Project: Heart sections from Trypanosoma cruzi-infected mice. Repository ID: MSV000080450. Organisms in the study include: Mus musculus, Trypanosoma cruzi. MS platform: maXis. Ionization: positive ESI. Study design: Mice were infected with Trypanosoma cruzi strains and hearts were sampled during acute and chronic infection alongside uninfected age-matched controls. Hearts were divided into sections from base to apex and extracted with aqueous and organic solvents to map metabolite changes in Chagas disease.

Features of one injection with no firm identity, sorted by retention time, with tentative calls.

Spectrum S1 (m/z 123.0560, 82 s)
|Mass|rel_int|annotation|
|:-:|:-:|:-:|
|78.034|140|C5H4N+ (CH3NO lost)|
|79.053|50||
|80.050|935|C5H6N+ (HNCO lost)|
|96.046|214|C5H6NO+ (HCN lost)|
|105.044|66|C6H5N2+ (H2O lost)|
|106.027|55|C6H4NO+ (NH3 lost)|
|112.035|57||
|123.055|999|precursor|
[M+H]+ of C6H6N2O, probably Nicotinamide, NC(=O)c1cccnc1. Likely class: Pyridines and derivatives. Confidence 0.89.
Candidates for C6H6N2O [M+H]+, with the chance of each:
Nicotinamide, NC(=O)c1cccnc1: 89%
something else: 11%

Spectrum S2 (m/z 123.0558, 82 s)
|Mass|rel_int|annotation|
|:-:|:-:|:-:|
|78.033|85|C5H4N+ (CH3NO lost)|
|78.949|41||
|80.050|697|C5H6N+ (HNCO lost)|
|95.048|33||
|96.046|255|C5H6NO+ (HCN lost)|
|105.043|44||
|121.040|56||
|123.056|999|precursor|
[M+H]+ of C6H6N2O, probably Nicotinamide, NC(=O)c1cccnc1. Likely class: Pyridines and derivatives. Confidence 0.89.
Candidates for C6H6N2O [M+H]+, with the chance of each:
Nicotinamide, NC(=O)c1cccnc1: 89%
something else: 11%

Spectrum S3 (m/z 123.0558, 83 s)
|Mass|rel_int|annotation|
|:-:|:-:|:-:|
|78.033|147|C5H4N+ (CH3NO lost)|
|80.050|444|C5H6N+ (HNCO lost)|
|81.052|40||
|96.043|228|C5H6NO+ (HCN lost)|
|100.030|38||
|103.054|27||
|106.030|70|C6H4NO+ (NH3 lost)|
|123.055|999|precursor|
[M+H]+ of C6H6N2O, probably Nicotinamide, NC(=O)c1cccnc1. Likely class: Pyridines and derivatives. Confidence 0.90.
Candidates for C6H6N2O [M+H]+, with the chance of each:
Nicotinamide, NC(=O)c1cccnc1: 90%
something else: 10%

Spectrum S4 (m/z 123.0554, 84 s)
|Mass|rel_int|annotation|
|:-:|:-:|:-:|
|75.064|55||
|78.033|89|C5H4N+ (CH3NO lost)|
|80.049|590|C5H6N+ (HNCO lost)|
|80.992|39||
|81.047|43||
|96.046|116|C5H6NO+ (HCN lost)|
|97.010|24||
|99.002|40||
|117.013|26||
|123.056|999|precursor|
[M+H]+ of C6H6N2O, probably Nicotinamide, NC(=O)c1cccnc1. Likely class: Pyridines and derivatives. A better scan would help confirm this. Confidence 0.85.
Candidates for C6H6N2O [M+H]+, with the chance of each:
Nicotinamide, NC(=O)c1cccnc1: 85%
something else: 15%

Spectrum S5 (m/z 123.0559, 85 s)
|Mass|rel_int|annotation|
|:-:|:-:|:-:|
|78.032|151|C5H4N+ (CH3NO lost)|
|78.998|53||
|80.049|646|C5H6N+ (HNCO lost)|
|81.053|37||
|97.007|43||
|105.042|60||
|105.069|42||
|106.031|82|C6H4NO+ (NH3 lost)|
|123.057|999|precursor|
[M+H]+ of C6H6N2O, probably Nicotinamide, NC(=O)c1cccnc1. Likely class: Pyridines and derivatives. A better scan would help confirm this. Confidence 0.82.
Candidates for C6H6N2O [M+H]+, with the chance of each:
Nicotinamide, NC(=O)c1cccnc1: 82%
something else: 18%

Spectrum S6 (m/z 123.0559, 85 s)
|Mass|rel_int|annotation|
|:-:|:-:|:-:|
|78.034|145|C5H4N+ (CH3NO lost)|
|79.043|50||
|79.055|58||
|80.050|953|C5H6N+ (HNCO lost)|
|81.052|46||
|96.046|117|C5H6NO+ (HCN lost)|
|123.056|999|precursor|
[M+H]+ of C6H6N2O, probably Nicotinamide, NC(=O)c1cccnc1. Likely class: Pyridines and derivatives. Confidence 0.90.
Candidates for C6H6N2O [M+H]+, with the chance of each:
Nicotinamide, NC(=O)c1cccnc1: 90%
something else: 10%

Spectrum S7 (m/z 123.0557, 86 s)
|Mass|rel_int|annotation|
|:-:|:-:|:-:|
|79.043|40||
|80.021|53||
|80.049|678|C5H6N+ (HNCO lost)|
|81.053|38||
|95.060|64|C5H7N2+ (CO lost)|
|96.044|143|C5H6NO+ (HCN lost)|
|97.010|69||
|105.047|110|C6H5N2+ (H2O lost)|
|106.027|54|C6H4NO+ (NH3 lost)|
|123.056|999|precursor|
[M+H]+ of C6H6N2O, probably Nicotinamide, NC(=O)c1cccnc1. Likely class: Pyridines and derivatives. A better scan would help confirm this. Confidence 0.82.
Candidates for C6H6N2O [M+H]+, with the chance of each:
Nicotinamide, NC(=O)c1cccnc1: 82%
something else: 18%

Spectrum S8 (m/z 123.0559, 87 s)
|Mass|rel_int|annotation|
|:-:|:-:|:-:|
|78.034|123|C5H4N+ (CH3NO lost)|
|80.049|636|C5H6N+ (HNCO lost)|
|96.042|46||
|105.043|62|C6H5N2+ (H2O lost)|
|123.056|999|precursor|
[M+H]+ of C6H6N2O, probably Nicotinamide, NC(=O)c1cccnc1. Likely class: Pyridines and derivatives. Confidence 0.90.
Candidates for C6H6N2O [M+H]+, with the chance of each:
Nicotinamide, NC(=O)c1cccnc1: 90%
something else: 10%

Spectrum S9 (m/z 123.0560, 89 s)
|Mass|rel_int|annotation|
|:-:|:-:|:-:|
|78.033|108|C5H4N+ (CH3NO lost)|
|79.042|53||
|79.055|40||
|80.050|623|C5H6N+ (HNCO lost)|
|96.044|132|C5H6NO+ (HCN lost)|
|96.072|36||
|123.056|999|precursor|
[M+H]+ of C6H6N2O, probably Nicotinamide, NC(=O)c1cccnc1. Likely class: Pyridines and derivatives. A better scan would help confirm this. Confidence 0.83.
Candidates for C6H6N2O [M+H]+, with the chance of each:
Nicotinamide, NC(=O)c1cccnc1: 83%
something else: 17%

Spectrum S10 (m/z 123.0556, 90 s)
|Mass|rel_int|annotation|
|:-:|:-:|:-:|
|78.035|97|C5H4N+ (CH3NO lost)|
|80.049|916|C5H6N+ (HNCO lost)|
|81.055|40||
|96.045|285|C5H6NO+ (HCN lost)|
|106.030|64|C6H4NO+ (NH3 lost)|
|123.056|999|precursor|
[M+H]+ of C6H6N2O, probably Nicotinamide, NC(=O)c1cccnc1. Likely class: Pyridines and derivatives. Confidence 0.90.
Candidates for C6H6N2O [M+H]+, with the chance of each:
Nicotinamide, NC(=O)c1cccnc1: 90%
something else: 10%

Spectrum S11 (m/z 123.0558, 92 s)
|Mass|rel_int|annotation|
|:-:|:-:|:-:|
|80.049|896|C5H6N+ (HNCO lost)|
|94.072|37||
|96.047|203||
|99.004|38||
|123.055|999|precursor|
[M+H]+ of C6H6N2O, probably Nicotinamide, NC(=O)c1cccnc1. Likely class: Pyridines and derivatives. Confidence 0.88.
Candidates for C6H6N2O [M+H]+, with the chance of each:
Nicotinamide, NC(=O)c1cccnc1: 88%
something else: 12%

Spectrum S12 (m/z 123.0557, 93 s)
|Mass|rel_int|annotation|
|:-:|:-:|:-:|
|78.032|32||
|80.049|491|C5H6N+ (HNCO lost)|
|81.053|37||
|83.060|28||
|96.045|147|C5H6NO+ (HCN lost)|
|96.996|46||
|103.056|23||
|123.055|999|precursor|
[M+H]+ of C6H6N2O, probably Nicotinamide, NC(=O)c1cccnc1. Likely class: Pyridines and derivatives. Confidence 0.88.
Candidates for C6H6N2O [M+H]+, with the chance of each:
Nicotinamide, NC(=O)c1cccnc1: 88%
something else: 12%

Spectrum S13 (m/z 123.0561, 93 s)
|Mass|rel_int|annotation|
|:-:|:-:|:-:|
|78.033|157|C5H4N+ (CH3NO lost)|
|80.050|912|C5H6N+ (HNCO lost)|
|95.051|41||
|95.079|44||
|96.044|212|C5H6NO+ (HCN lost)|
|106.030|112|C6H4NO+ (NH3 lost)|
|123.055|999|precursor|
[M+H]+ of C6H6N2O, probably Nicotinamide, NC(=O)c1cccnc1. Likely class: Pyridines and derivatives. Confidence 0.90.
Candidates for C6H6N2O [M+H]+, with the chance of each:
Nicotinamide, NC(=O)c1cccnc1: 90%
something else: 10%

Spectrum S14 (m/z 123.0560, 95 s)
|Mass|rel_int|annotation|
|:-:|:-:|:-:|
|78.033|44|C5H4N+ (CH3NO lost)|
|80.050|627|C5H6N+ (HNCO lost)|
|94.066|41||
|96.044|190|C5H6NO+ (HCN lost)|
|106.026|56||
|123.056|999|precursor|
[M+H]+ of C6H6N2O, probably Nicotinamide, NC(=O)c1cccnc1. Likely class: Pyridines and derivatives. Confidence 0.89.
Candidates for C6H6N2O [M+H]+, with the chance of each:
Nicotinamide, NC(=O)c1cccnc1: 89%
something else: 11%

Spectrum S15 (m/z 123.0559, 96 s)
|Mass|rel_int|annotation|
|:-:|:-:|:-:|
|78.034|190|C5H4N+ (CH3NO lost)|
|80.050|584|C5H6N+ (HNCO lost)|
|81.054|32||
|96.044|84|C5H6NO+ (HCN lost)|
|105.073|51||
|123.055|999|precursor|
[M+H]+ of C6H6N2O, probably Nicotinamide, NC(=O)c1cccnc1. Likely class: Pyridines and derivatives. Confidence 0.90.
Candidates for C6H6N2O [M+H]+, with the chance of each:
Nicotinamide, NC(=O)c1cccnc1: 90%
something else: 10%

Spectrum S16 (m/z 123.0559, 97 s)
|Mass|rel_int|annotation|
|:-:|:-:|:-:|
|78.031|62||
|80.050|977|C5H6N+ (HNCO lost)|
|81.053|47||
|96.043|187|C5H6NO+ (HCN lost)|
|103.060|48||
|106.028|41|C6H4NO+ (NH3 lost)|
|123.056|999|precursor|
[M+H]+ of C6H6N2O, probably Nicotinamide, NC(=O)c1cccnc1. Likely class: Pyridines and derivatives. Confidence 0.90.
Candidates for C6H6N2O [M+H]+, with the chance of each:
Nicotinamide, NC(=O)c1cccnc1: 90%
something else: 10%

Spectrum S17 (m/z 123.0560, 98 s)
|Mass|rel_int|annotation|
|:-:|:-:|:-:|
|78.034|157|C5H4N+ (CH3NO lost)|
|80.050|808|C5H6N+ (HNCO lost)|
|96.045|204|C5H6NO+ (HCN lost)|
|97.009|49||
|123.055|999|precursor|
[M+H]+ of C6H6N2O, probably Nicotinamide, NC(=O)c1cccnc1. Likely class: Pyridines and derivatives. A better scan would help confirm this. Confidence 0.84.
Candidates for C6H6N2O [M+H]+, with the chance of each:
Nicotinamide, NC(=O)c1cccnc1: 84%
something else: 16%

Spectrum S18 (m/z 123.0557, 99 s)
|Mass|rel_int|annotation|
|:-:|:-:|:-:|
|78.037|50||
|80.050|639|C5H6N+ (HNCO lost)|
|80.986|26||
|96.043|150|C5H6NO+ (HCN lost)|
|97.047|32||
|123.055|999|precursor|
[M+H]+ of C6H6N2O, probably Nicotinamide, NC(=O)c1cccnc1. Likely class: Pyridines and derivatives. Confidence 0.89.
Candidates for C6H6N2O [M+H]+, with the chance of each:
Nicotinamide, NC(=O)c1cccnc1: 89%
something else: 11%

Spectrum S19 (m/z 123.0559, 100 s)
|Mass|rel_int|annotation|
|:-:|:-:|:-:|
|78.033|84|C5H4N+ (CH3NO lost)|
|79.041|61||
|80.050|765|C5H6N+ (HNCO lost)|
|96.044|263|C5H6NO+ (HCN lost)|
|106.027|57||
|123.057|999|precursor|
[M+H]+ of C6H6N2O, probably Nicotinamide, NC(=O)c1cccnc1. Likely class: Pyridines and derivatives. Confidence 0.90.
Candidates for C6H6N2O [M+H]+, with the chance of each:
Nicotinamide, NC(=O)c1cccnc1: 90%
something else: 10%

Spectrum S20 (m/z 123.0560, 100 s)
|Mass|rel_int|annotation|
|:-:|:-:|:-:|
|78.034|245|C5H4N+ (CH3NO lost)|
|79.043|53||
|80.050|682|C5H6N+ (HNCO lost)|
|81.034|45|C5H5O+ (CH2N2 lost)|
|96.045|267|C5H6NO+ (HCN lost)|
|97.013|50||
|105.043|36|C6H5N2+ (H2O lost)|
|123.056|999|precursor|
[M+H]+ of C6H6N2O, probably Nicotinamide, NC(=O)c1cccnc1. Likely class: Pyridines and derivatives. A better scan would help confirm this. Confidence 0.81.
Candidates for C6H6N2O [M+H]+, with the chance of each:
Nicotinamide, NC(=O)c1cccnc1: 81%
something else: 19%

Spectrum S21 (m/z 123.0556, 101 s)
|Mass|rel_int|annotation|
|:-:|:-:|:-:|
|78.033|228|C5H4N+ (CH3NO lost)|
|80.049|637|C5H6N+ (HNCO lost)|
|80.997|53||
|81.054|31||
|96.043|273|C5H6NO+ (HCN lost)|
|97.007|38||
|99.052|42||
|105.044|35|C6H5N2+ (H2O lost)|
|106.030|50|C6H4NO+ (NH3 lost)|
|123.056|999|precursor|
[M+H]+ of C6H6N2O, probably Nicotinamide, NC(=O)c1cccnc1. Likely class: Pyridines and derivatives. Confidence 0.90.
Candidates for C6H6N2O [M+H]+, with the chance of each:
Nicotinamide, NC(=O)c1cccnc1: 90%
something else: 10%

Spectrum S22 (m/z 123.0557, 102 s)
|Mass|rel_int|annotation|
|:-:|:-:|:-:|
|78.034|86|C5H4N+ (CH3NO lost)|
|79.039|57||
|80.050|530|C5H6N+ (HNCO lost)|
|82.075|27||
|83.062|24||
|95.063|30||
|96.045|247|C5H6NO+ (HCN lost)|
|105.065|36||
|106.033|29||
|117.002|26||
|123.056|999|precursor|
[M+H]+ of C6H6N2O, probably Nicotinamide, NC(=O)c1cccnc1. Likely class: Pyridines and derivatives. Confidence 0.88.
Candidates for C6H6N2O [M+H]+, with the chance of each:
Nicotinamide, NC(=O)c1cccnc1: 88%
something else: 12%
